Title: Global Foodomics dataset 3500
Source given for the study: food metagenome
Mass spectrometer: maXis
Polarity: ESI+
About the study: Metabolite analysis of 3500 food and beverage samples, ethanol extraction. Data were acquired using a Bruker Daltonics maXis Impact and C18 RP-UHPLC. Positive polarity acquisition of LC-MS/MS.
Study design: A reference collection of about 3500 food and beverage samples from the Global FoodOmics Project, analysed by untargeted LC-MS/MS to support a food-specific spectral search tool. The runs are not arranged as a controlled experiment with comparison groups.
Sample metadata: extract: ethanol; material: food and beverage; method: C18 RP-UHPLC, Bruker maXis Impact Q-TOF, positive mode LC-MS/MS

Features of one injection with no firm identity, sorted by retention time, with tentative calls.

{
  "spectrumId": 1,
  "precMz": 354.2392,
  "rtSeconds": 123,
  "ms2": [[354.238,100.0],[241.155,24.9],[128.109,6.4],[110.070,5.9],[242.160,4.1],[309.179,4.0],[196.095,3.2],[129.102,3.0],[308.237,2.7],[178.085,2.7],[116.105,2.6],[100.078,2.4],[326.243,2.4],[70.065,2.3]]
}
By mass alone: 70.065 C4H8N+. Tentative formulas, best first: C18H32N3O4+ 0.20.

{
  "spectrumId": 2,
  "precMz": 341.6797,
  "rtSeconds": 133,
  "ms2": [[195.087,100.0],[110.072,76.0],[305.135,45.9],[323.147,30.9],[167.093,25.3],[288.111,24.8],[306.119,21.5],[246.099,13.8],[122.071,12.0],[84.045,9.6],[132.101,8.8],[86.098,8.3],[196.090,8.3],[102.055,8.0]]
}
By mass alone: 122.071 C6H8N3+, 102.055 C4H8NO2+, 86.098 C5H12N+, 84.045 C4H6NO+.

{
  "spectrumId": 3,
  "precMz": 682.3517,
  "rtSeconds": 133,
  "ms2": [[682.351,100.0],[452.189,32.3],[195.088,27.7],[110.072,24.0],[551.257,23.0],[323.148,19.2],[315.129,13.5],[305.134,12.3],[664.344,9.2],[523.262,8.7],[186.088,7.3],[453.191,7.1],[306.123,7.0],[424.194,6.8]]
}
Mass differences fit H2O to 664.344.

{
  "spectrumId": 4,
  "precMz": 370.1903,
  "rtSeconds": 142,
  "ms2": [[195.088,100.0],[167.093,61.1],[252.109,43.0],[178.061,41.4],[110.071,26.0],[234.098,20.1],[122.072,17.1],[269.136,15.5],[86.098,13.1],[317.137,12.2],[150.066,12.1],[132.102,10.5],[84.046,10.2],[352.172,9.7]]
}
By mass alone: 110.071 C5H8N3+. Commonly read as 110.071 (histidine immonium), though other structures fit.

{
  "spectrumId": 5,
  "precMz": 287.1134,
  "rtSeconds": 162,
  "ms2": [[152.045,100.0,"C6H6N3O2+ loss of C8H9NO"],[114.066,60.6,"C4H8N3O+ loss of C10H7NO2"],[144.045,28.9,"C9H6NO+ loss of C5H9N3O2"],[269.103,22.9,"C14H13N4O2+ loss of H2O"],[213.066,17.7,"C12H9N2O2+ loss of C2H6N2O"],[227.082,12.5,"C13H11N2O2+ loss of CH4N2O"],[82.030,11.6],[118.065,10.5,"C8H8N+ loss of C6H7N3O3"],[85.029,9.7,"C4H5O2+"],[199.086,6.5],[153.047,6.2],[174.053,5.3],[241.108,4.7],[146.061,4.3,"C9H8NO+ loss of C5H7N3O2"]]
}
Likely formula C14H14N4O3 ([M+H]+, ion C14H15N4O3+).

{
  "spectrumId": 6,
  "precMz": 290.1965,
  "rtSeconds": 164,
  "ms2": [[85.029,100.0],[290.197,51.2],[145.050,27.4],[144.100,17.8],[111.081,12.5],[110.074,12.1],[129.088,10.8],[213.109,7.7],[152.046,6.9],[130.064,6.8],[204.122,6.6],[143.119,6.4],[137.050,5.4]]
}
Tentative formulas, best first: C14H28NO5+ 0.56. If C14H28NO5+: fragments: 145.050 C6H9O4+, 111.081 C7H11O+, 85.029 C4H5O2+.

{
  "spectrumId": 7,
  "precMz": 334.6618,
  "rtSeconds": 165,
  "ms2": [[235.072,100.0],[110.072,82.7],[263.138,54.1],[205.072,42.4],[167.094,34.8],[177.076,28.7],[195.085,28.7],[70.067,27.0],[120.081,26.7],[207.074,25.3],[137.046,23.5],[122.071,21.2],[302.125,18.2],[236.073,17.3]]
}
By mass alone: 120.081 C8H10N+. Commonly read as 120.081 (phenylalanine immonium), though other structures fit.

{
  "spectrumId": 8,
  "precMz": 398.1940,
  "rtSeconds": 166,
  "ms2": [[184.073,100.0,"C5H15NO4P+"],[398.195,18.8,"C16H33NO8P+ precursor"],[104.107,18.2,"C5H14NO+"],[125.000,13.6,"C2H6O4P+"],[215.127,9.6],[185.075,6.6],[86.098,5.5],[95.087,5.2],[169.135,4.7],[380.184,3.5],[110.072,3.4],[197.125,2.6],[70.068,2.4],[258.113,2.2]]
}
A weak lead: LPC 8:1;O, C16H32NO8P, [M+H]+.
